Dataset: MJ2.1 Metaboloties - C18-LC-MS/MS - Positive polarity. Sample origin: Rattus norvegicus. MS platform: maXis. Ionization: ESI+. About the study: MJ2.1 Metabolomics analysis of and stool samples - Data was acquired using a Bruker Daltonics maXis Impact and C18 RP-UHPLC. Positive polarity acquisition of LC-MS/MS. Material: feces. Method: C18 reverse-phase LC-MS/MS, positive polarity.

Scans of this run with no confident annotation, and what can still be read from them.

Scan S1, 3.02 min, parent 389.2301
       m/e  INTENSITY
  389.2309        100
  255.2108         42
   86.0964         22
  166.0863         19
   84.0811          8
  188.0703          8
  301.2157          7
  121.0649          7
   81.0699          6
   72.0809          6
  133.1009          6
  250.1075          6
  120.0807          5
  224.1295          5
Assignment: By mass alone: 133.1009 C10H13+, 121.0649 C8H9O+, 120.0807 C8H10N+, 86.0964 C5H12N+, 84.0811 C5H10N+, 81.0699 C6H9+, 72.0809 C4H10N+. Commonly read as 86.0964 (leucine or isoleucine immonium), 84.0811 (lysine or pipecolate immonium), though other structures fit. Formula: undetermined. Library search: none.

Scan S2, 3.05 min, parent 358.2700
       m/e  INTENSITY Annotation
   86.0964        100  C5H12N+
  199.1804         39 C11H23N2O+
  126.0912         32 C7H12NO+
   83.0858         12   C6H11+
  227.1754         10 C12H23N2O2+
   55.0547          9    C4H7+
  214.0536          7
   72.0810          3
   70.0654          3
   84.0810          2
  269.1915          2
  132.1011          2
Assignment: Likely formula C18H35N3O4 ([M+H]+, ion C18H36N3O4+).
Candidates for C18H35N3O4 [M+H]+, with the chance of each: Leu-leu-leu, CC(C)CC(N)C(=O)NC(CC(C)C)C(=O)NC(CC(C)C)C(=O)O 0.15 | Ile-Ile-Ile, CCC(C)C(N)C(=O)NC(C(=O)NC(C(=O)O)C(C)CC)C(C)CC 0.04 | not listed 0.81

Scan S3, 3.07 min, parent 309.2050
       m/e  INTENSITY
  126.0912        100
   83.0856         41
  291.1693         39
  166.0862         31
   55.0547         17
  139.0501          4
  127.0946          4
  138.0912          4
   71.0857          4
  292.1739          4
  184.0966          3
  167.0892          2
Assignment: By mass alone: 83.0856 C6H11+, 55.0547 C4H7+. Formula: undetermined. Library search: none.

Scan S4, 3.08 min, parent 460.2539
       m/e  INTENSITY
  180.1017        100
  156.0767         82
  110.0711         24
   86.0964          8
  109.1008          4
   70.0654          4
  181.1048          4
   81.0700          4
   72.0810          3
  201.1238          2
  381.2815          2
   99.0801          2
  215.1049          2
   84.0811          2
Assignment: By mass alone: 156.0767 C6H10N3O2+, 110.0711 C5H8N3+, 86.0964 C5H12N+. Commonly read as 110.0711 (histidine immonium), though other structures fit. Formula: undetermined. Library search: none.

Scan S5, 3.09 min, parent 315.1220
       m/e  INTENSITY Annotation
  133.0647        100   C9H9O+
  123.0440         12  C7H7O2+
  107.0492         12   C7H7O+
  297.1111         11 C18H17O4+
  153.0908          9 C9H13O2+
  279.1013          8 C18H15O3+
  145.0646          7  C10H9O+
  165.0542          7  C9H9O3+
   84.0809          7
  297.2193          6
  149.0598          6  C9H9O2+
   93.0698          6    C7H9+
  105.0700          4
  107.0854          3
Assignment: Tentatively 6-Hydroxyenterolactone, O=C1OCC(Cc2cccc(O)c2)C1Cc1cc(O)ccc1O or a related isomer (C18H18O5, [M+H]+). Likely class: Furanoid lignans.
Candidates for C18H18O5 [M+H]+, with the chance of each: 5-Hydroxyenterolactone, O=C1OCC(Cc2cccc(O)c2)C1Cc1cc(O)cc(O)c1 0.26 | 4'-Hydroxyenterolactone, O=C1OCC(Cc2ccc(O)c(O)c2)C1Cc1cccc(O)c1 0.10 | 4-Hydroxyenterolactone, O=C1OCC(Cc2cccc(O)c2)C1Cc1ccc(O)c(O)c1 0.08 | 6'-Hydroxyenterolactone, O=C1OCC(Cc2cc(O)ccc2O)C1Cc1cccc(O)c1 0.04 | 6-Hydroxyenterolactone, O=C1OCC(Cc2cccc(O)c2)C1Cc1cc(O)ccc1O 0.04 | not listed 0.48

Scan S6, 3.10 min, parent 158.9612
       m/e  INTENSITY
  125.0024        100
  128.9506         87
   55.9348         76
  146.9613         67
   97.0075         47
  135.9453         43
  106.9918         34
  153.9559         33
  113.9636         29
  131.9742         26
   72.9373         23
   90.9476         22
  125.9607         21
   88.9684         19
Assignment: Likely inorganic or metal-containing ion.

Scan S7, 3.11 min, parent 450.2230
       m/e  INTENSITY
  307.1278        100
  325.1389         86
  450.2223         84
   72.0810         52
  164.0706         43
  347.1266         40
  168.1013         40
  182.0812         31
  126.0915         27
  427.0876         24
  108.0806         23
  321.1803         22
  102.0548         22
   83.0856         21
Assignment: Losses from the precursor: C5H7NO3 to 321.1803. Formula candidates: C22H32N3O7+ 0.80. Top candidate: [M+H]+ of C22H31N3O7. Under C22H32N3O7+: peaks explained: 325.1389 C15H21N2O6+, 321.1803 C17H25N2O4+, 307.1278 C15H19N2O5+, 182.0812 C9H12NO3+, 168.1013 C9H14NO2+, 164.0706 C9H10NO2+, 126.0915 C7H12NO+, 108.0806 C7H10N+, 102.0548 C4H8NO2+, 83.0856 C6H11+, 72.0810 C4H10N+. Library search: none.

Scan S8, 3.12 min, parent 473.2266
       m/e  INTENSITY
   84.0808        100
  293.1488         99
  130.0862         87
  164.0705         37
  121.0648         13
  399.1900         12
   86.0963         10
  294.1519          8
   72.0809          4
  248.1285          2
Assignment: By mass alone: 130.0862 C6H12NO2+, 121.0648 C8H9O+, 86.0963 C5H12N+, 84.0808 C5H10N+. Commonly read as 84.0808 (lysine or pipecolate immonium), though other structures fit. Formula candidates: C25H33N2O7+ 0.12. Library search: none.

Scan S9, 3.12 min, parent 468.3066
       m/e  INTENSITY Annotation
  468.3078        100 C27H43NNaO4+ (precursor)
  285.1454         18 C16H22NaO3+
  208.1669         12 C11H23NNaO+
  283.1298          8 C16H20NaO3+
  206.1513          5 C11H21NNaO+
   70.0652          3   C4H8N+
   81.0700          2    C6H9+
  119.0852          2   C9H11+
   74.0601          2  C3H8NO+
  379.2633          2 C26H35O2+
   84.0809          2  C5H10N+
   95.0853          2   C7H11+
  109.1010          2   C8H13+
  260.1991          2 C15H27NNaO+
Assignment: Tentative composition C27H43NNaO4+. This ion alone may not settle the call.

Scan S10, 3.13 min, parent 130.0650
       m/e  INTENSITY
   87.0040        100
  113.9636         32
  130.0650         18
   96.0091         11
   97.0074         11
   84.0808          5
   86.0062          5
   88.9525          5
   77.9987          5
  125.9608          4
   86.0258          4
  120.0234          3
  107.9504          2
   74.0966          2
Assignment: Ion formula C9H8N+; adduct and structure open. May be an in-source fragment. Much of the strong signal is not assigned to this ion.

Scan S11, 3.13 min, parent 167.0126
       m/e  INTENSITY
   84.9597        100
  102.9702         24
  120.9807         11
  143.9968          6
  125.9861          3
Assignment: Likely inorganic or metal-containing ion.

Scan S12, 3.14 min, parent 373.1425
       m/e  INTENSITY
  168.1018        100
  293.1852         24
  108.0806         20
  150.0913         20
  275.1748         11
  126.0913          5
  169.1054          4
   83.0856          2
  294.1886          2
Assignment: Losses from the precursor: SO3 to 293.1852. Formula candidates: C16H25N2O6S+ 0.65. Top candidate: [M+H]+ of C16H24N2O6S. Under C16H25N2O6S+: fragment formulas: 293.1852 C16H25N2O3+, 275.1748 C16H23N2O2+, 168.1018 C9H14NO2+, 150.0913 C9H12NO+, 126.0913 C7H12NO+, 108.0806 C7H10N+. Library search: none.

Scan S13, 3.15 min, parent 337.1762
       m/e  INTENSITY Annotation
  164.0705        100 C9H10NO2+
  182.0811         73 C9H12NO3+
  124.0756         10 C7H10NO+
  136.0756          9 C8H10NO+
  150.0913          5 C9H12NO+
  183.0845          4
  165.0744          4
  168.0477          3
  126.0914          2
Assignment: Likely formula C17H24N2O5 ([M+H]+, ion C17H25N2O5+). This scan alone may not settle the call.

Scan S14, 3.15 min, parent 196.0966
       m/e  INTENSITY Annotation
  196.0966        100 C10H14NO3+ (precursor)
  108.0807         81  C7H10N+
  113.9636         13
  136.0758          9 C8H10NO+
  131.9739          7
  150.0911          6 C9H12NO+
  168.1016          5 C9H14NO2+
  149.9613          2
  172.9777          2
  109.0837          2
  126.9720          2
Assignment: Likely formula C10H13NO3 ([M+H]+, ion C10H14NO3+).
Candidates for C10H13NO3 [M+H]+, with the chance of each: 3-(5-formyl-2,4-dimethyl-1H-pyrrol-3-yl)propanoic acid, Cc1[nH]c(C=O)c(C)c1CCC(=O)O 0.50 | methyl 3-(2-formyl-4-methyl-1H-pyrrol-3-yl)propanoate, COC(=O)CCc1c(C)c[nH]c1C=O 0.07 | 3-(4-ethyl-5-formyl-1H-pyrrol-3-yl)propanoic acid, CCc1c(CCC(=O)O)c[nH]c1C=O 0.06 | not listed 0.37

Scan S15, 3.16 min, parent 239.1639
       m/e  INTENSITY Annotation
  126.0912        100
   83.0855         63   C6H11+
   55.0547         30    C4H7+
  109.1011         24   C8H13+
  115.0388         17  C5H7O3+
   87.0440         10  C4H7O2+
  221.1541          6 C14H21O2+
   69.0340          5   C4H5O+
  239.1648          4 C14H23O3+ (precursor)
  221.1289          4
   69.0703          4    C5H9+
   67.0547          2
  127.0947          2
   84.0893          2
Assignment: Likely formula C14H22O3 ([M+H]+, ion C14H23O3+).
Candidates for C14H22O3 [M+H]+, with the chance of each: cyclohexanecarbonyl cyclohexanecarboxylate, O=C(OC(=O)C1CCCCC1)C1CCCCC1 0.11 | not listed 0.89

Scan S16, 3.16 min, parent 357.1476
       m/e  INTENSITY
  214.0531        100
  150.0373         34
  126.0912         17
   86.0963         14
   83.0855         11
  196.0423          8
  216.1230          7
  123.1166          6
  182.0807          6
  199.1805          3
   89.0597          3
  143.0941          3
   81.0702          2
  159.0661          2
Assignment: By mass alone: 126.0912 C7H12NO+, 123.1166 C9H15+, 86.0963 C5H12N+, 83.0855 C6H11+. Formula candidates: C16H25N2O5S+ 0.48. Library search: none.

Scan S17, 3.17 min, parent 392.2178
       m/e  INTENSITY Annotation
  392.2167        100 C20H30N3O5+ (precursor)
  149.0233         83  C8H5O3+
  267.1336         53 C13H19N2O4+
  249.1225         43 C13H17N2O3+
  168.1016         42 C9H14NO2+
  194.1045         33 C10H14N2O2+•
  221.1278         20 C12H17N2O2+
  321.1800         19 C17H25N2O4+
   83.0853         15   C6H11+
  108.0806         13  C7H10N+
  126.0912         12 C7H12NO+
  150.0265         10
  303.1682          9
  150.0912          9 C9H12NO+
Assignment: Tentative composition C20H30N3O5+.

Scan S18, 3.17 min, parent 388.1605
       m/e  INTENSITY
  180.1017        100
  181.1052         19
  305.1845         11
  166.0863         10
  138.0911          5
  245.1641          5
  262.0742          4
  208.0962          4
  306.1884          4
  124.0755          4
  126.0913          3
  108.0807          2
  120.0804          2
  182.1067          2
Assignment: Formula candidates: C14H28N3NaO6P+ 0.35. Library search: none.

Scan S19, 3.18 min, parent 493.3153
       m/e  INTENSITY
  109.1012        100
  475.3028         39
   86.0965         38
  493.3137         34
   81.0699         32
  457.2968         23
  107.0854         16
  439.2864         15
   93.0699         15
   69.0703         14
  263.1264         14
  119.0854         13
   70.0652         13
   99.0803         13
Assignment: By mass alone: 119.0854 C9H11+, 109.1012 C8H13+, 107.0854 C8H11+, 99.0803 C6H11O+, 93.0699 C7H9+, 86.0965 C5H12N+, 81.0699 C6H9+, 70.0652 C4H8N+, 69.0703 C5H9+. Commonly read as 86.0965 (leucine or isoleucine immonium), though other structures fit. Formula: undetermined. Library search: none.

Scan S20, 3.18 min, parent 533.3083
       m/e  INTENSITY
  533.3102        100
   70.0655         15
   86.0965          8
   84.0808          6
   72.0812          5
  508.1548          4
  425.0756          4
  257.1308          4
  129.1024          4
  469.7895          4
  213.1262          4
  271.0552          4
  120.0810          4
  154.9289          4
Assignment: By mass alone: 129.1024 C6H13N2O+, 120.0810 C8H10N+, 86.0965 C5H12N+, 84.0808 C5H10N+, 72.0812 C4H10N+, 70.0655 C4H8N+. Commonly read as 120.0810 (phenylalanine immonium), 86.0965 (leucine or isoleucine immonium), 84.0808 (lysine or pipecolate immonium), though other structures fit. Formula: undetermined. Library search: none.

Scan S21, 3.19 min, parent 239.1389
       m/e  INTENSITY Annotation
  126.0913        100 C7H12NO+
   83.0854         54   C6H11+
   55.0547         39    C4H7+
  109.1011         38   C8H13+
  115.0386         35  C5H7O3+
   69.0702         11    C5H9+
   89.0596          9
   69.0339          8   C4H5O+
  121.1007          7   C9H13+
   56.9653          7
   81.0702          6    C6H9+
   87.0443          6  C4H7O2+
  193.1590          6
   67.0544          6    C5H7+
Assignment: Tentative composition C12H19N2O3+.

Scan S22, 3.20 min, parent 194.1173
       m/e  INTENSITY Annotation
  194.1172        100 C11H16NO2+ (precursor)
  135.0439         58  C8H7O2+
   58.0655         14   C3H8N+
  133.1010          5  C10H13+
   69.0702          2
  107.0490          2
  107.0854          1
  149.0952          1
  135.0803          1
  109.9581          1
  135.1162          1
   89.0595          1
   91.0539          1
  124.1115          1
Assignment: Tentatively (4-carboxyphenyl)methyl-trimethylazanium, C[N+](C)(C)Cc1ccc(C(=O)O)cc1 (C11H16NO2, [M]+).
Candidates for C11H16NO2 [M]+, with the chance of each: (4-carboxyphenyl)methyl-trimethylazanium, C[N+](C)(C)Cc1ccc(C(=O)O)cc1 0.56 | (3-carboxyphenyl)methyl-trimethylazanium, C[N+](C)(C)Cc1cccc(C(=O)O)c1 0.06 | not listed 0.38

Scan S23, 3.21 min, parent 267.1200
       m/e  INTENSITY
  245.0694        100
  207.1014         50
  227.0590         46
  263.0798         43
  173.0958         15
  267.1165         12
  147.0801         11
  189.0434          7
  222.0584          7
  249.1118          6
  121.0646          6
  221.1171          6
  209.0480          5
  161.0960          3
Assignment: Tentative composition C12H20NaO5+. This ion alone may not settle the call. Much of the strong signal is not assigned to this ion.

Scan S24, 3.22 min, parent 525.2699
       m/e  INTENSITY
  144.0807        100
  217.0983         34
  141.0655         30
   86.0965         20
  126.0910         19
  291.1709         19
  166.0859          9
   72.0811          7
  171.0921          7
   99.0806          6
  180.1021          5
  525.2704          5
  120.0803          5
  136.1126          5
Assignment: By mass alone: 171.0921 C11H11N2+, 144.0807 C10H10N+, 141.0655 C6H9N2O2+, 126.0910 C7H12NO+, 99.0806 C6H11O+, 86.0965 C5H12N+, 72.0811 C4H10N+. Commonly read as 86.0965 (leucine or isoleucine immonium), though other structures fit. Formula: undetermined. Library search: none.

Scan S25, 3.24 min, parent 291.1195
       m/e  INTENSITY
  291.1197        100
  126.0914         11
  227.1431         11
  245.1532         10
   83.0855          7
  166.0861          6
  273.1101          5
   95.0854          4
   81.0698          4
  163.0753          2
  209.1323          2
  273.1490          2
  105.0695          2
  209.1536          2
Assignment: Likely formula C14H20O5 ([M+Na]+, ion C14H20NaO5+).

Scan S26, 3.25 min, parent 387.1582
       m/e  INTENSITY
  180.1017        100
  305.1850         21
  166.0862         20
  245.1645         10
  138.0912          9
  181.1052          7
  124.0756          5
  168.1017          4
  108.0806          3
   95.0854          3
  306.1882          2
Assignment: Formula candidates: C17H27N2O6S+ 0.64. Top candidate: [M+H]+ of C17H26N2O6S. Under C17H27N2O6S+: fragment formulas: 305.1850 C17H25N2O3+, 245.1645 C15H21N2O+, 180.1017 C10H14NO2+, 166.0862 C9H12NO2+, 138.0912 C8H12NO+, 124.0756 C7H10NO+. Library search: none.

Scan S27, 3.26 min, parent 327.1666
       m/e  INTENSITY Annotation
  202.0836        100 C10H13NNaO2+
  148.0731         42 C7H11NNaO+
  327.1673         39 C17H24N2NaO3+ (precursor)
  126.0913          9 C7H12NO+
  184.0730          8 C10H11NNaO+
  203.0875          7
  166.0859          6 C9H12NO2+
  184.0962          5 C9H14NO3+
   83.0857          3
   81.0698          3
  161.0794          3
  160.0756          3
   93.0698          3
  125.0964          2
Assignment: Tentative composition C17H24N2NaO3+.

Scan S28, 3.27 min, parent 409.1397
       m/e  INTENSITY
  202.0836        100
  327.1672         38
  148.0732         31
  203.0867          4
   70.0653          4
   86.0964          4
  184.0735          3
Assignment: Formula candidates: C17H26N2NaO6S+ 0.29. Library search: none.

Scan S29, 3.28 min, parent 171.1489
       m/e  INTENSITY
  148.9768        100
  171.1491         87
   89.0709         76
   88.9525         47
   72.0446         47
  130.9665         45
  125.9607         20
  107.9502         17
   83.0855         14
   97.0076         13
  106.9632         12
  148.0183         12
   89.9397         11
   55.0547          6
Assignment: Tentative composition C9H19N2O+. Much of the strong signal is not assigned to this ion.
